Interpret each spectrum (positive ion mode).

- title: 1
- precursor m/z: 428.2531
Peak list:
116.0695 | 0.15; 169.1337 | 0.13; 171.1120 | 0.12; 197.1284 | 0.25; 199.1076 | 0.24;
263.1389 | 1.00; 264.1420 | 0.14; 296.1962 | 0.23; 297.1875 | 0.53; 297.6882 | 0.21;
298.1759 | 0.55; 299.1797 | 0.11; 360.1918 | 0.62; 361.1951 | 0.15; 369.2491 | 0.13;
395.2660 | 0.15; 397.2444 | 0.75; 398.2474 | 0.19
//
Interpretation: By mass alone: 116.0695 C5H10NO2+. tR 6.0 min.

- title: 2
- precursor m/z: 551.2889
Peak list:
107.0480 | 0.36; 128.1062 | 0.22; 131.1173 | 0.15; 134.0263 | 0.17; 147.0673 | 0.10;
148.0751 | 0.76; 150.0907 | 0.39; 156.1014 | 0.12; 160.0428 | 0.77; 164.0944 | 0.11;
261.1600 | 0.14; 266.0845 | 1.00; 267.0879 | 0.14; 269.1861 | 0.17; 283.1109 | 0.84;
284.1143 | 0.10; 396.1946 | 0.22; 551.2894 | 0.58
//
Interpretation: Formula candidates: C27H43N4O6S+ (score 0.14, explains 100%). By mass alone: 156.1014 C8H14NO2+. tR 6.0 min.

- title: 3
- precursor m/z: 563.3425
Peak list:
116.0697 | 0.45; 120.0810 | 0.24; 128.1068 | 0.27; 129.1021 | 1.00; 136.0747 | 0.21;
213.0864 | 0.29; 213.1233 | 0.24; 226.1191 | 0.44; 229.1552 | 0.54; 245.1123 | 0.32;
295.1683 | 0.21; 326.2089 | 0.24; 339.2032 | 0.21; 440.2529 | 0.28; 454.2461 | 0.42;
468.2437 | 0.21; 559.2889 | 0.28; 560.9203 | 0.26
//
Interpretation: By mass alone: 128.1068 C7H14NO+, 120.0810 C8H10N+, 116.0697 C5H10NO2+. Commonly read as 120.0810 (phenylalanine immonium), though other structures fit. tR 6.1 min.

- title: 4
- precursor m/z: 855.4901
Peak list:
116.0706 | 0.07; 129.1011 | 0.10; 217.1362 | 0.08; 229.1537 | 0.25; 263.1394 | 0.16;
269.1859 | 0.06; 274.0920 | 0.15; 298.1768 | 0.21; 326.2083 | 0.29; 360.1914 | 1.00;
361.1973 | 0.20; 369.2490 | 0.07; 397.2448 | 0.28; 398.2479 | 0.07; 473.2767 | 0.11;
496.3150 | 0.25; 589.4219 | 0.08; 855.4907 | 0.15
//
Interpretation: Tentative composition C43H67N8O10+. This scan alone may not settle the call. Estimated probability 0.54. tR 6.1 min.
Peak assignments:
m/z 116.0706 C5H10NO2+
m/z 229.1537 C11H21N2O3+
m/z 269.1859 C14H25N2O3+
m/z 855.4907 precursor
Structure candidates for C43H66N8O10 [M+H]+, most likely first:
CC(C)C(NC(=O)C(NC(=O)C1CCCN1C(=O)C(N)C(C)O)C(C)C)C(=O)NC(C(=O)N1CCCC1C(=O)N1CCCC1C(=O)NC(Cc1ccccc1)C(=O)O)C(C)C, p=0.28
not listed, p=0.72

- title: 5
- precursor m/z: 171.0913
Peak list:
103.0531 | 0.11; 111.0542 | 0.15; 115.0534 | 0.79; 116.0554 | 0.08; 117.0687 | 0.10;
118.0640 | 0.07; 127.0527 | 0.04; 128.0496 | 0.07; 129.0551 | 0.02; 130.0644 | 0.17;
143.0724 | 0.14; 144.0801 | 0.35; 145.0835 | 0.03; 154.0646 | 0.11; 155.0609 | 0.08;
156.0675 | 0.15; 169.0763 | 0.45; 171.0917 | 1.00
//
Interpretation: Tentative composition C11H11N2+. The call may need more than this one scan. Estimated probability 0.80. tR 6.2 min.
Peak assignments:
m/z 103.0531 C8H7+ (C3H4N2 lost)
m/z 115.0534 C9H7+ (C2H4N2 lost)
m/z 117.0687 C9H9+ (C2H2N2 lost)
m/z 118.0640 C8H8N+ (C3H3N lost)
m/z 127.0527 C10H7+ (CH4N2 lost)
m/z 128.0496 C9H6N+ (C2H5N lost)
m/z 130.0644 C9H8N+ (C2H3N lost)
m/z 143.0724 C10H9N+•
m/z 144.0801 C10H10N+ (HCN lost)
m/z 154.0646 C11H8N+ (NH3 lost)
m/z 156.0675 C10H8N2+•
m/z 171.0917 precursor

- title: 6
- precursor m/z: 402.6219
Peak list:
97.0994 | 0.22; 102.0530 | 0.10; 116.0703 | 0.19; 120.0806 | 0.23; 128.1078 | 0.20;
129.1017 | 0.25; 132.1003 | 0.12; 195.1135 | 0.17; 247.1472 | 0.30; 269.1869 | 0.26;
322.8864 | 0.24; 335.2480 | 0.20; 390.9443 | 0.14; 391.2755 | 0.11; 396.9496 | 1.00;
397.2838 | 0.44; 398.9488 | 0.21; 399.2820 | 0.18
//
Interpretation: By mass alone: 120.0806 C8H10N+, 116.0703 C5H10NO2+, 97.0994 C7H13+. Commonly read as 120.0806 (phenylalanine immonium), though other structures fit. tR 6.4 min.

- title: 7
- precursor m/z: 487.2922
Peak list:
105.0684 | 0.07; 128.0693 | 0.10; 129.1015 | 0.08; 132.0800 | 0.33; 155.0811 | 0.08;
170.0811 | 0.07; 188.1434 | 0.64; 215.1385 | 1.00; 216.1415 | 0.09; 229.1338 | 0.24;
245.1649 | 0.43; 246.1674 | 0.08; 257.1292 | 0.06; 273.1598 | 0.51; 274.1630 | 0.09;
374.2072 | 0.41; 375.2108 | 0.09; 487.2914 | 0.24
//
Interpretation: Ion C26H39N4O5+, likely [M+H]+ of C26H38N4O5; structure open. Estimated probability 0.76. tR 6.4 min.
Peak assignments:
m/z 105.0684 C8H9+
m/z 128.0693 C6H10NO2+
m/z 132.0800 C9H10N+
m/z 155.0811 C7H11N2O2+
m/z 170.0811 C8H12NO3+
m/z 188.1434 C13H18N+
m/z 215.1385 C10H19N2O3+
m/z 245.1649 C15H21N2O+
m/z 257.1292 C20H17+
m/z 273.1598 C16H21N2O2+
m/z 487.2914 precursor

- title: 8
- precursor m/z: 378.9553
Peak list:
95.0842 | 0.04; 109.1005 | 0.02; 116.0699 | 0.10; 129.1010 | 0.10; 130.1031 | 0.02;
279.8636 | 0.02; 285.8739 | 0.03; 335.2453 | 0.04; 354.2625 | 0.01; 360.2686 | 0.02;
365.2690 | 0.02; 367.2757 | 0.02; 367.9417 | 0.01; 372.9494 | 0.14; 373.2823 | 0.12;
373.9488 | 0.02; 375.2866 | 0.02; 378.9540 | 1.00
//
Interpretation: By mass alone: 116.0699 C5H10NO2+, 109.1005 C8H13+. tR 6.6 min.

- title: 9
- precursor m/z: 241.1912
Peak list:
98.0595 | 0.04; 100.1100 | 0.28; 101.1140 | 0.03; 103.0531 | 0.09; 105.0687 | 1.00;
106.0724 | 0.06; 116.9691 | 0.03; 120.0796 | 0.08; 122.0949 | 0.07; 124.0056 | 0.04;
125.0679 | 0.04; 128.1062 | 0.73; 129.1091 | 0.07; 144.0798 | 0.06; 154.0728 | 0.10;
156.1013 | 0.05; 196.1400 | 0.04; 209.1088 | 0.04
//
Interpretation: Ion C13H25N2O2+, likely [M+H]+ of C13H24N2O2; structure open. This scan alone may not settle the call. Estimated probability 0.90. tR 6.8 min.
Peak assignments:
m/z 98.0595 C5H8NO+ (C8H17NO lost)
m/z 103.0531 C8H7+ (C5H18N2O2 lost)
m/z 105.0687 C8H9+ (C5H16N2O2 lost)
m/z 120.0796 C8H10N+ (C5H15NO2 lost)
m/z 122.0949 C8H12N+ (C5H13NO2 lost)
m/z 128.1062 C7H14NO+ (C6H11NO lost)
m/z 156.1013 C8H14NO2+ (C5H11N lost)
Structure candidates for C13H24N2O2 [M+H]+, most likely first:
1-methyl-3,6-bis(2-methylpropyl)piperazine-2,5-dione, CC(C)CC1NC(=O)C(CC(C)C)N(C)C1=O, p=0.19
3,6-di(butan-2-yl)-1-methylpiperazine-2,5-dione, CCC(C)C1NC(=O)C(C(C)CC)N(C)C1=O, p=0.15
CCC(C)C1NC(=O)C(CC(C)C)N(C)C1=O, p=0.09
CCC(C)C1C(=O)NC(CC(C)C)C(=O)N1C, p=0.08
not listed, p=0.49

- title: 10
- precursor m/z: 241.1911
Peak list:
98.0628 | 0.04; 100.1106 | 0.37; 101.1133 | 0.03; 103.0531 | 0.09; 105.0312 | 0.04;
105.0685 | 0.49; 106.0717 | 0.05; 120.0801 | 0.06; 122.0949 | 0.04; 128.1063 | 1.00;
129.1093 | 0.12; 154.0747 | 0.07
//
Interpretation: Formula candidates: C13H25N2O2+ (score 0.65, explains 55%). If C13H25N2O2+: fragments: 128.1063 C7H14NO+, 120.0801 C8H10N+, 105.0685 C8H9+, 103.0531 C8H7+, 100.1106 C6H14N+. tR 6.9 min.

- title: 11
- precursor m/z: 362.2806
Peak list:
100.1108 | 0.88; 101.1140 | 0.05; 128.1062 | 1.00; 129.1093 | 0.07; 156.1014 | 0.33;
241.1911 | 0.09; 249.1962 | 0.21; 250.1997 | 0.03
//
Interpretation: Formula candidates: C21H36N3O2+ (score 0.81, explains 78%). The first would be C21H35N3O2 as [M+H]+. If C21H36N3O2+: fragments: 249.1962 C15H25N2O+, 241.1911 C13H25N2O2+, 156.1014 C8H14NO2+, 128.1062 C7H14NO+, 100.1108 C6H14N+. tR 6.9 min.

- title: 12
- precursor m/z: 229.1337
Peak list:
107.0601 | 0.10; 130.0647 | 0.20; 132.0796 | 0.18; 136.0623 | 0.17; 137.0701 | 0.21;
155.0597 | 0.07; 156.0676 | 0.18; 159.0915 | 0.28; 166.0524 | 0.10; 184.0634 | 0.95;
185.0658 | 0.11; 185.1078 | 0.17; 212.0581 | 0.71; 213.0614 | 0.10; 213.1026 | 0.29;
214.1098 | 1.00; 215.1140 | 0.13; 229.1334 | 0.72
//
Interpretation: Ion C14H17N2O+, likely [M+H]+ of C14H16N2O; structure open. tR 7.0 min.

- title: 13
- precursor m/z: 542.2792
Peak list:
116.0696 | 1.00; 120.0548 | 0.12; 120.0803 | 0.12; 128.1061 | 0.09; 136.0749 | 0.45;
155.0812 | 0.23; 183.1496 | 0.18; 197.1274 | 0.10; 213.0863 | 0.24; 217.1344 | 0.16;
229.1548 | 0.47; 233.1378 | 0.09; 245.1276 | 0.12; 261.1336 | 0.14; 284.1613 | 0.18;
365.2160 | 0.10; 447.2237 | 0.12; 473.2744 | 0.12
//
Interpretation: Formula candidates: C31H41KN3O3+ (score 0.46, explains 95%). By mass alone: 120.0803 C8H10N+, 116.0696 C5H10NO2+. tR 7.1 min.

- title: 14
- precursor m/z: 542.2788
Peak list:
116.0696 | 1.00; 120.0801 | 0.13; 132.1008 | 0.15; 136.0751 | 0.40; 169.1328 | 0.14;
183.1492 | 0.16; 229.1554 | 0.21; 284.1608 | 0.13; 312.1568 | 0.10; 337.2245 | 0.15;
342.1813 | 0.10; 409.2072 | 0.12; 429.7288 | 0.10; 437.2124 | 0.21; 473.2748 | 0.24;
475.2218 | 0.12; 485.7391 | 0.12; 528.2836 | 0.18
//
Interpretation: By mass alone: 120.0801 C8H10N+, 116.0696 C5H10NO2+. tR 7.1 min.

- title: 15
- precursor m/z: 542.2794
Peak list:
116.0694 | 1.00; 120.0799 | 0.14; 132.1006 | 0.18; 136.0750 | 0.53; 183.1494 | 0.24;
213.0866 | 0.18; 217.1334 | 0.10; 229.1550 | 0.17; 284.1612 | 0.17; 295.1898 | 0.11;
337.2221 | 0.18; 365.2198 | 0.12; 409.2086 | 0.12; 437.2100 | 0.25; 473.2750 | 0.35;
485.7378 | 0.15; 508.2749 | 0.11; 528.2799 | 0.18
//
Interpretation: By mass alone: 120.0799 C8H10N+, 116.0694 C5H10NO2+. tR 7.1 min.

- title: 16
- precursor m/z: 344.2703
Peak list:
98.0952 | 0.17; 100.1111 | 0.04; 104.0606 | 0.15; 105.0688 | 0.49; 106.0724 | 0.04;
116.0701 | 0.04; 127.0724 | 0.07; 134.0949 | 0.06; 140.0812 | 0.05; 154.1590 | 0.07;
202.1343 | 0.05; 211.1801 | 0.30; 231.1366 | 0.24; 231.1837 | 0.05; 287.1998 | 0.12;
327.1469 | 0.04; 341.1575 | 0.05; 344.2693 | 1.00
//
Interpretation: Formula candidates: C21H34N3O+ (score 0.19, explains 74%). By mass alone: 154.1590 C10H20N+, 134.0949 C9H12N+, 116.0701 C5H10NO2+, 105.0688 C8H9+, 100.1111 C6H14N+, 98.0952 C6H12N+. tR 7.1 min.

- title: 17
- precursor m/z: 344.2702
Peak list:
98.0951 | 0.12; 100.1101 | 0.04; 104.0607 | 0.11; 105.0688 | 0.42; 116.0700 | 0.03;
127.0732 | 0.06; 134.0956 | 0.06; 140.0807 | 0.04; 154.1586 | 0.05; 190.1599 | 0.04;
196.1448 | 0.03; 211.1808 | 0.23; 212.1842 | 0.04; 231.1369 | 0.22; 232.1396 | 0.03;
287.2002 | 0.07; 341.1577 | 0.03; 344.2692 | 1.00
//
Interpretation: By mass alone: 154.1586 C10H20N+, 134.0956 C9H12N+, 116.0700 C5H10NO2+, 105.0688 C8H9+, 98.0951 C6H12N+. tR 7.2 min.

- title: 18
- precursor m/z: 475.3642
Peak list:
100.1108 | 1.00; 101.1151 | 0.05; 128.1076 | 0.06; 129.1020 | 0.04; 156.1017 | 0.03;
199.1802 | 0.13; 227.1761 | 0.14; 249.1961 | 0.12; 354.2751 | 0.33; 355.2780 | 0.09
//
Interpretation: Ion C27H47N4O3+, likely [M+H]+ of C27H46N4O3; structure open. Likely class: Carboxylic acids and derivatives. This scan alone may not settle the call. Estimated probability 0.89. tR 7.3 min.
Peak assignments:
m/z 100.1108 C6H14N+
m/z 199.1802 C11H23N2O+
m/z 249.1961 C15H25N2O+

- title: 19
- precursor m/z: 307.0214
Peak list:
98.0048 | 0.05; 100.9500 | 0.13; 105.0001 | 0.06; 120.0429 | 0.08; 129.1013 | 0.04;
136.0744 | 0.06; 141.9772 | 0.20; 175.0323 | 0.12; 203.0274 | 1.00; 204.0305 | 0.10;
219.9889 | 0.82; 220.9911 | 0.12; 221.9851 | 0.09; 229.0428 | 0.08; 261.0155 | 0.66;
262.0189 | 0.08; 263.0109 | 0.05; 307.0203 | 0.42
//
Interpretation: Tentatively O=C(O)C1CSC(c2csc(-c3ccccc3O)n2)=N1 (C13H10N2O3S2, [M+H]+). tR 7.4 min.

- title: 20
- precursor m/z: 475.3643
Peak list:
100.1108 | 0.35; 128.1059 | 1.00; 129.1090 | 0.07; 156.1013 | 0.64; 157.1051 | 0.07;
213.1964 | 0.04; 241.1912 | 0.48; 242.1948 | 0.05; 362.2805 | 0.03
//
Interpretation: [M+H]+ of C27H46N4O3; a weak lead is CNC(C(=O)N(C)C(C(=O)N(C)C(CC(C)C)C(=O)NCCc1ccccc1)C(C)C)C(C)C or something close to it. Likely class: Carboxylic acids and derivatives. Estimated probability 0.51. tR 7.4 min.
Peak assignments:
m/z 100.1108 C6H14N+
m/z 128.1059 C7H14NO+
m/z 156.1013 C8H14NO2+
m/z 241.1912 C13H25N2O2+

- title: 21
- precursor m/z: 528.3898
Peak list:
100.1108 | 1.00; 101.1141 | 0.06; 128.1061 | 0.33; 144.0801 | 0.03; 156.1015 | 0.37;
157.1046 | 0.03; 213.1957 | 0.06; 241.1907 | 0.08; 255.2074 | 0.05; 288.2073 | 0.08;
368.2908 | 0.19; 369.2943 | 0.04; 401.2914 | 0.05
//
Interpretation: By mass alone: 156.1015 C8H14NO2+, 100.1108 C6H14N+. tR 7.4 min.

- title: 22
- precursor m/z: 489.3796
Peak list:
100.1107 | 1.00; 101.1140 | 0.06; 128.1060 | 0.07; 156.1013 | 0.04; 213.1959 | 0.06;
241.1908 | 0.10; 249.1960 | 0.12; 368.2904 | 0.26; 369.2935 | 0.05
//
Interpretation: Ion C28H49N4O3+, likely [M+H]+ of C28H48N4O3; structure open. Likely class: Carboxylic acids and derivatives. This scan alone may not settle the call. Estimated probability 0.89. tR 7.6 min.
Peak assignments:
m/z 100.1107 C6H14N+
m/z 128.1060 C7H14NO+
m/z 156.1013 C8H14NO2+
m/z 213.1959 C12H25N2O+
m/z 241.1908 C13H25N2O2+
m/z 249.1960 C15H25N2O+

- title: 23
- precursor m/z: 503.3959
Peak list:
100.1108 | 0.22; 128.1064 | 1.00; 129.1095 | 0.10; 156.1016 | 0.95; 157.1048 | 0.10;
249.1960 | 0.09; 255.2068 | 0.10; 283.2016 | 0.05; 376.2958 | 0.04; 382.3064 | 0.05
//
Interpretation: [M+H]+ of C29H50N4O3; a weak lead is CNC(CC(C)C)C(=O)N(C)C(CC(C)C)C(=O)N(C)C(CC(C)C)C(=O)NCCc1ccccc1 or something close to it. Estimated probability 0.67. tR 7.7 min.
Peak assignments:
m/z 100.1108 C6H14N+
m/z 128.1064 C7H14NO+
m/z 156.1016 C8H14NO2+
m/z 249.1960 C15H25N2O+
m/z 255.2068 C14H27N2O2+
m/z 283.2016 C15H27N2O3+
Structure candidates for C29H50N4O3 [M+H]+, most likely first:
CNC(CC(C)C)C(=O)N(C)C(CC(C)C)C(=O)N(C)C(CC(C)C)C(=O)NCCc1ccccc1, p=0.67
not listed, p=0.33

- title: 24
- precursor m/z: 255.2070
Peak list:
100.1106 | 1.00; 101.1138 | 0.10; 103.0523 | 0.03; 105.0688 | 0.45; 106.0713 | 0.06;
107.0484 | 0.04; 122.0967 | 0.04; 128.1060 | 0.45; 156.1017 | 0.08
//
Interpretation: Formula candidates: C14H27N2O2+ (score 0.84, explains 72%). If C14H27N2O2+: fragment formulas: 156.1017 C8H14NO2+, 128.1060 C7H14NO+, 107.0484 C7H7O+, 105.0688 C8H9+, 100.1106 C6H14N+. tR 7.7 min.

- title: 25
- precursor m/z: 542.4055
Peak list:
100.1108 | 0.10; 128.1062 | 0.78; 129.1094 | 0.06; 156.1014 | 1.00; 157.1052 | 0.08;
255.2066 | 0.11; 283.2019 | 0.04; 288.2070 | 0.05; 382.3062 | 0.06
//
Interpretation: By mass alone: 156.1014 C8H14NO2+, 100.1108 C6H14N+. tR 7.7 min.

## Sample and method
Species: Photorhabdus or Xenorhabdus
Instrument: impact
Preparation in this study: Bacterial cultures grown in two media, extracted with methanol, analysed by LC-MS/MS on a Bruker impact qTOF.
Material: bacterial culture extract
Extract: methanol
Method: Bruker impact qTOF LC-MS/MS
Study: PhotoXeno Thai screen
